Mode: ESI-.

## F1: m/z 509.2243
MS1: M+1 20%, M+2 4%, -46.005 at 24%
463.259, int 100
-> Ion formula probably C22H37O13-. This scan alone may not settle the call. Much of the strong signal is not assigned to this ion. It comes off at 2347 s. Collision energy 35.

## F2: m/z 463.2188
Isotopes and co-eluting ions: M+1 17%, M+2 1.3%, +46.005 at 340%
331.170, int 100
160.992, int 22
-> Ion formula probably C21H35O11-. Another ion of the same compound would help confirm this. Much of the strong signal is not assigned to this ion. It comes off at 2351 s. Collision energy 35.

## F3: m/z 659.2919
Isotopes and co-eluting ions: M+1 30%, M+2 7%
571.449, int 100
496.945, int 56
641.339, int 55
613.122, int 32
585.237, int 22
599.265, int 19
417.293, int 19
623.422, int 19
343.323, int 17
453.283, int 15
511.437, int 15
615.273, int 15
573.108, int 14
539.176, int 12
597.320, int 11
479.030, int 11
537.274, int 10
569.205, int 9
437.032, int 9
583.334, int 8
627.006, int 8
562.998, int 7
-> Ion formula probably C31H47O15-. Much of the strong signal is not assigned to this ion. It comes off at 2365 s. Collision energy 35.

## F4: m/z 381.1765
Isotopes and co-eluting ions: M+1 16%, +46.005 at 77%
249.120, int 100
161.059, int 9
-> Formula candidates: C21H25N4OS- (94% of fragment height). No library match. It comes off at 2383 s. Collision energy 35.

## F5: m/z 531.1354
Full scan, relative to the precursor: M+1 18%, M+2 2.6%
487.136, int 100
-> Ion formula probably C22H27O15-. This scan alone may not settle the call. Much of the strong signal is not assigned to this ion. It comes off at 2391 s. Collision energy 35.

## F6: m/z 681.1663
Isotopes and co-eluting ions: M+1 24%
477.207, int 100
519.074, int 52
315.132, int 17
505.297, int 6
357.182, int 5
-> Ion formula probably C30H33O18-. This scan alone may not settle the call. Much of the strong signal is not assigned to this ion. It comes off at 2395 s. Collision energy 35.

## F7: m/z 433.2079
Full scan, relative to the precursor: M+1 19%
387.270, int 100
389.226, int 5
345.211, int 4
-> Ion formula probably C20H33O10-. This scan alone may not settle the call. Much of the strong signal is not assigned to this ion. It comes off at 2414 s. Collision energy 35.

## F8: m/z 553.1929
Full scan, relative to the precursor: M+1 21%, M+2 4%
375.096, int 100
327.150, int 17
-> Formula candidates: C18H39N2O13P2- (66% of fragment height). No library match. It comes off at 2421 s. Collision energy 35.

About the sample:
Listed for the study as a whole: Petroselinum crispum, blank sample
Instrument: LTQ-FT (Thermo Fisher Scientific)
Sample: organism: Petroselinum crispum; treatment: greenhouse grown, 15N labeled; cultivar: Paramount; tissue: shoot
Study: LC-MS analysis of parsley
